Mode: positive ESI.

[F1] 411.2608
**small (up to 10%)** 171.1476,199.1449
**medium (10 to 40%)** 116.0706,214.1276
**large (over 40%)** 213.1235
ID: [M+H]+ of C20H34N4O5; probably CC(C)C(N)C(=O)NC(C(=O)N1CCCC1C(=O)N1CCCC1C(=O)O)C(C)C or a near isomer. Likely class: Polypeptides. tR 1.6 min.
Peaks:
  116.0706: C5H10NO2+
  171.1476: C9H19N2O+
  199.1449: C10H19N2O2+
  213.1235: C10H17N2O3+
Candidates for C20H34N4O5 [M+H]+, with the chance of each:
  CC(C)C(N)C(=O)NC(C(=O)N1CCCC1C(=O)N1CCCC1C(=O)O)C(C)C, p=0.78
  something else, p=0.22

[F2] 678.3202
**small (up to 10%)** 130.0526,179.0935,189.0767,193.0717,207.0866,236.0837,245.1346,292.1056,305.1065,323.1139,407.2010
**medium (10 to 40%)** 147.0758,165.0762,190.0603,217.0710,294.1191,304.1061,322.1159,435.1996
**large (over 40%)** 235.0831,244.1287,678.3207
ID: Ion formula probably C29H44N9O10+. tR 1.6 min.
Peaks:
  147.0758: C5H11N2O3+
  190.0603: C9H8N3O2+
  193.0717: C8H9N4O2+
  678.3207: precursor

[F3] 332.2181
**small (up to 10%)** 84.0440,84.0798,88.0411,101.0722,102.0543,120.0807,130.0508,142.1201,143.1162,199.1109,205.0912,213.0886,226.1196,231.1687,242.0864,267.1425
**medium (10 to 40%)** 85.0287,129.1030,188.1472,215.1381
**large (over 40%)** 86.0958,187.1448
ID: C15H30N3O5+; most likely C15H29N3O5 as [M+H]+. No structure assigned. tR 1.6 min.
Peaks:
  84.0440: C4H6NO+
  84.0798: C5H10N+
  85.0287: C4H5O2+
  86.0958: C5H12N+
  102.0543: C4H8NO2+
  120.0807: C8H10N+
  129.1030: C6H13N2O+
  187.1448: C9H19N2O2+
  199.1109: C14H15O+
  215.1381: C10H19N2O3+
  231.1687: C11H23N2O3+

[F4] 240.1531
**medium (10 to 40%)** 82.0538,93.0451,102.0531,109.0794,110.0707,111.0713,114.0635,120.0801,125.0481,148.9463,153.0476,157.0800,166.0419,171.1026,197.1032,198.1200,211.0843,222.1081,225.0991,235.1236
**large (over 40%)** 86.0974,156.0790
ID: By mass alone: 120.0801 C8H10N+, 86.0974 C5H12N+. tR 1.7 min.

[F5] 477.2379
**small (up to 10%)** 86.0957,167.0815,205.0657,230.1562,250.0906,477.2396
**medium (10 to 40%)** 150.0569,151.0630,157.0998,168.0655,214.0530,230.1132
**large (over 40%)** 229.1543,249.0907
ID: C20H37N4O7S+; most likely C20H36N4O7S as [M+H]+. No structure assigned. Likely class: Polypeptides. tR 1.7 min.
Peaks:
  86.0957: C5H12N+
  151.0630: C8H9NO2+•
  157.0998: C12H13+
  167.0815: C8H11N2O2+
  168.0655: C8H10NO3+
  214.0530: C9H12NO3S+
  229.1543: C11H21N2O3+
  230.1132: C9H16N3O4+
  477.2396: precursor
Candidates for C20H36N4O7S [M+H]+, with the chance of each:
  CCC(C)C(NC(=O)C1CCCN1C(=O)C(CCS(C)=O)NC(=O)C(N)C(C)O)C(=O)O (in silico), p=0.08
  CC(C)CC(NC(=O)C1CCCN1C(=O)C(CCS(C)=O)NC(=O)C(N)C(C)O)C(=O)O (in silico), p=0.03
  something else, p=0.89

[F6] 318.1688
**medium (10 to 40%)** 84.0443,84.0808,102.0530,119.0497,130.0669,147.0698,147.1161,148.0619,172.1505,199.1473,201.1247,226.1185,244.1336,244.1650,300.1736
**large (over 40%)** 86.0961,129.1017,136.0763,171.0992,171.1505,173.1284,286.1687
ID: Ion formula probably C18H24NO4+. This scan alone may not settle the call. Much of the strong signal is not assigned to this ion. tR 1.7 min.

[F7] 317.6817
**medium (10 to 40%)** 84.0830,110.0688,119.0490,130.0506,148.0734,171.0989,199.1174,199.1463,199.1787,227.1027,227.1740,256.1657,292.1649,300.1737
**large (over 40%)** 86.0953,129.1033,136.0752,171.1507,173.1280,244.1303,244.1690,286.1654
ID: By mass alone: 86.0953 C5H12N+. tR 1.7 min.

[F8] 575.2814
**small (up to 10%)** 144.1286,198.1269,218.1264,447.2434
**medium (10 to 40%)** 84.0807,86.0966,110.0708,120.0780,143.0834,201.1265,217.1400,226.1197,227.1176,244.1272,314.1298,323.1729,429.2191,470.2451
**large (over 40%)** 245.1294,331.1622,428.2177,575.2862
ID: By mass alone: 86.0966 C5H12N+, 84.0807 C5H10N+. tR 1.7 min.

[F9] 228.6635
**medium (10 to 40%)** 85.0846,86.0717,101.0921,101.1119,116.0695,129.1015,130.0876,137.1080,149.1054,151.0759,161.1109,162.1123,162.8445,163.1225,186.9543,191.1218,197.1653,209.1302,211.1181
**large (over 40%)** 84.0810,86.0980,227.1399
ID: Not annotated. tR 1.7 min.

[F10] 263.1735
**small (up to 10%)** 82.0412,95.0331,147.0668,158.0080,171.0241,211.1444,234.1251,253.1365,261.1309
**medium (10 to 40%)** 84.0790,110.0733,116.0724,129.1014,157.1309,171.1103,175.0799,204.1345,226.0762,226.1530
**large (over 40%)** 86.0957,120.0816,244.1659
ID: Ion formula probably C15H23N2O2+. This scan alone may not settle the call. tR 1.8 min.

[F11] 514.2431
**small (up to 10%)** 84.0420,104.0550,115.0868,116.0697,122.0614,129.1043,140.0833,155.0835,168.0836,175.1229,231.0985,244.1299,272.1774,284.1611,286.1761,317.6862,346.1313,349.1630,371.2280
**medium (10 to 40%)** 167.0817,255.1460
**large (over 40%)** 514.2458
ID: C21H36N7O6S+; most likely C21H35N7O6S as [M+H]+. No structure assigned. This scan alone may not settle the call. tR 1.8 min.
Peaks:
  115.0868: C5H11N2O+
  116.0697: C5H10NO2+
  167.0817: C8H11N2O2+
  175.1229: C11H15N2+
  272.1774: C13H26N3OS+
  346.1313: C15H24NO6S+
  371.2280: C17H31N4O5+
  514.2458: precursor

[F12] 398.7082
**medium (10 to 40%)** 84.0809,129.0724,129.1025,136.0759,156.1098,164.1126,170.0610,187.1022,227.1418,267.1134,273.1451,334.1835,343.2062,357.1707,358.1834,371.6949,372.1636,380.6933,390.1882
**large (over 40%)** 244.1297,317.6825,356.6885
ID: Precursor loses HCN to 371.6949. By mass alone: 136.0759 C8H10NO+, 129.1025 C6H13N2O+, 84.0809 C5H10N+. tR 1.8 min.

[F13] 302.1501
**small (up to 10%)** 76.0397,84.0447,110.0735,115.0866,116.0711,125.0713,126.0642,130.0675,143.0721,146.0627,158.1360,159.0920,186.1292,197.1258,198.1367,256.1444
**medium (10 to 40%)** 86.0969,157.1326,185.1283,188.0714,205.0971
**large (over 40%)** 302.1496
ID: C16H20N3O3+; most likely C16H19N3O3 as [M+H]+. No structure assigned. Likely class: Carboxylic acids and derivatives. tR 1.8 min.
Peaks:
  76.0397: C2H6NO2+
  84.0447: C4H6NO+
  86.0969: C5H12N+
  115.0866: C5H11N2O+
  116.0711: C5H10NO2+
  125.0713: C6H9N2O+
  159.0920: C10H11N2+
  188.0714: C11H10NO2+
  205.0971: C11H13N2O2+ loss of C5H7NO
  256.1444: C15H18N3O+ loss of CH2O2
  302.1496: precursor
Candidates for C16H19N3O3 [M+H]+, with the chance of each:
  prolyltryptophan, O=C(O)C(Cc1c[nH]c2ccccc12)NC(=O)C1CCCN1, p=0.41
  something else, p=0.59

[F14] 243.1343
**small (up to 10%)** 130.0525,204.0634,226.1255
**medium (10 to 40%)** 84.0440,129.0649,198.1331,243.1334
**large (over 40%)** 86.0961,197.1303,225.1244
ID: C11H19N2O4+; most likely C11H18N2O4 as [M+H]+. No structure assigned. This scan alone may not settle the call. tR 1.8 min.
Peaks:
  84.0440: C4H6NO+
  86.0961: C5H12N+
  129.0649: C5H9N2O2+
  225.1244: C11H17N2O3+ loss of H2O
  243.1334: precursor

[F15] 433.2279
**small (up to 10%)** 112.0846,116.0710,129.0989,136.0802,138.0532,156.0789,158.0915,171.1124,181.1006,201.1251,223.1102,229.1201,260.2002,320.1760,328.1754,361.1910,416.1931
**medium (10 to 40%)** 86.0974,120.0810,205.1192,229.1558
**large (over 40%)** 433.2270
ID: By mass alone: 120.0810 C8H10N+, 116.0710 C5H10NO2+, 86.0974 C5H12N+. tR 1.8 min.

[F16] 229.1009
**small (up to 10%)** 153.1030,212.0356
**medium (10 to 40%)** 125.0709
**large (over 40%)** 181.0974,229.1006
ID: [M+H]+ of C10H16N2O2S; a weak lead is cyclo(methionylpropyl), CSCCC1NC(=O)C2CCCN2C1=O or something close to it. tR 1.9 min.
Peaks:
  125.0709: C6H9N2O+
  153.1030: C8H13N2O+ loss of C2H4OS
  181.0974: C9H13N2O2+ loss of CH4S
  229.1006: precursor
Candidates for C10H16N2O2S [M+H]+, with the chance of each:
  cyclo(methionylpropyl), CSCCC1NC(=O)C2CCCN2C1=O, p=0.59
  something else, p=0.41

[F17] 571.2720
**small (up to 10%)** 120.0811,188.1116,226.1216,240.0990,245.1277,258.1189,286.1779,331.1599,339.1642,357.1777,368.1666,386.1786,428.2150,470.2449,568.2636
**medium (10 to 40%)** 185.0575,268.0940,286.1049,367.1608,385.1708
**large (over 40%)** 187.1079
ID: C24H39N6O10+; most likely C24H38N6O10 as [M+H]+. No structure assigned. This scan alone may not settle the call. tR 1.9 min.
Peaks:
  120.0811: C8H10N+
  185.0575: C8H5N6+
  187.1079: C8H15N2O3+
  226.1216: C15H16NO+
  245.1277: C14H17N2O2+
  385.1708: C16H25N4O7+

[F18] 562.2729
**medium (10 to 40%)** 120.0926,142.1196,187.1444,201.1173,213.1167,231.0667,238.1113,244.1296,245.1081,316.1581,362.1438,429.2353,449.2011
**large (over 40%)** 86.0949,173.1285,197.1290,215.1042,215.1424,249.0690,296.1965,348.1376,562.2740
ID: C23H40N5O11+; most likely C23H39N5O11 as [M+H]+. No structure assigned. This scan alone may not settle the call. tR 1.9 min.
Peaks:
  120.0926: C9H12+•
  173.1285: C8H17N2O2+
  187.1444: C9H19N2O2+
  197.1290: C10H17N2O2+
  215.1042: C12H13N3O+•
  215.1424: C15H19O+
  244.1296: C10H18N3O4+
  296.1965: C15H26N3O3+
  316.1581: C11H26NO9+
  362.1438: C15H24NO9+
  562.2740: precursor

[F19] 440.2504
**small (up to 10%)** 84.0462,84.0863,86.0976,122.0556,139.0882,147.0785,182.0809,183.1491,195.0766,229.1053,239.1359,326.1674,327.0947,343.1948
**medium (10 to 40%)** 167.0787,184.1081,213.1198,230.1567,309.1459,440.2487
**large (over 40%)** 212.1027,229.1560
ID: C20H34N5O6+; most likely C20H33N5O6 as [M+H]+. No structure assigned. This scan alone may not settle the call. tR 1.9 min.
Peaks:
  182.0809: C9H12NO3+
  183.1491: C10H19N2O+
  184.1081: C8H14N3O2+
  195.0766: C9H11N2O3+
  212.1027: C9H14N3O3+
  213.1198: C5H17N4O5+
  229.1053: C11H17O5+
  229.1560: C14H19N3+•
  343.1948: C15H27N4O5+ loss of C5H7NO
  440.2487: precursor
Candidates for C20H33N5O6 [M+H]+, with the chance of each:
  CC(C)CC(NC(=O)C1CCCN1C(=O)C(CC(N)=O)NC(=O)C1CCCN1)C(=O)O (in silico), p=0.08
  CCC(C)C(NC(=O)C1CCCN1C(=O)C(CC(N)=O)NC(=O)C1CCCN1)C(=O)O (in silico), p=0.05
  something else, p=0.87

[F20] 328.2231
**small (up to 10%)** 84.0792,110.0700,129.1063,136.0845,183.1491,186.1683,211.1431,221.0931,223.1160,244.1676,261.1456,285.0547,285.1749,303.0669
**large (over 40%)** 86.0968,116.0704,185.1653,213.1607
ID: [M+H]+ of C16H29N3O4; a weak lead is Leu-Val-Pro, CC(C)CC(N)C(=O)NC(C(=O)N1CCCC1C(=O)O)C(C)C or something close to it. tR 1.9 min.
Peaks:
  86.0968: C5H12N+
  110.0700: C5H8N3+
  116.0704: C5H10NO2+
  183.1491: C10H19N2O+
  185.1653: C10H21N2O+
  211.1431: C11H19N2O2+
  213.1607: C11H21N2O2+
Candidates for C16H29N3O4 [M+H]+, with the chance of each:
  Ile-Val-Pro, CCC(C)C(N)C(=O)NC(C(=O)N1CCCC1C(=O)O)C(C)C, p=0.10
  Val-Ile-Pro, CCC(C)C(NC(=O)C(N)C(C)C)C(=O)N1CCCC1C(=O)O, p=0.08
  Leu-Val-Pro, CC(C)CC(N)C(=O)NC(C(=O)N1CCCC1C(=O)O)C(C)C, p=0.06
  Val-Leu-Pro, CC(C)CC(NC(=O)C(N)C(C)C)C(=O)N1CCCC1C(=O)O, p=0.04
  something else, p=0.72

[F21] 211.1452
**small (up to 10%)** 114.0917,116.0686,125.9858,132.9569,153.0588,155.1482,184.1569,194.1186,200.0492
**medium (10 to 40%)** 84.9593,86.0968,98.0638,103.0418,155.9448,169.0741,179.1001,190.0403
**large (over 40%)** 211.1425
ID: The ion is C11H19N2O2+. This scan alone may not settle the call. tR 1.9 min.

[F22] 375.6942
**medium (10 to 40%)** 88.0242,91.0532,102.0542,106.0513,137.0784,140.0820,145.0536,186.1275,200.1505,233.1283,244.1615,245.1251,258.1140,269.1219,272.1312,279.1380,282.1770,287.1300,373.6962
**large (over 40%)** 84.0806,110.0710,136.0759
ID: By mass alone: 136.0759 C8H10NO+, 102.0542 C4H8NO2+, 84.0806 C5H10N+. tR 1.9 min.

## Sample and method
Species named by the depositors: Homo sapiens
Instrument: maXis
Preparation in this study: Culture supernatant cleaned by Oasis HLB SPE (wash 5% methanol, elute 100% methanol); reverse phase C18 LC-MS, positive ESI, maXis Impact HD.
Sample metadata: material: culture supernatant; strain: Lactobacillus iners Lactin V 11 (V1)-d; setting: aerobic; method: C18 reverse phase, positive ESI, maXis Impact HD; medium: tryptic soy broth; extract: SPE, 100% methanol elution
Title: HMP cultures full set
MassIVE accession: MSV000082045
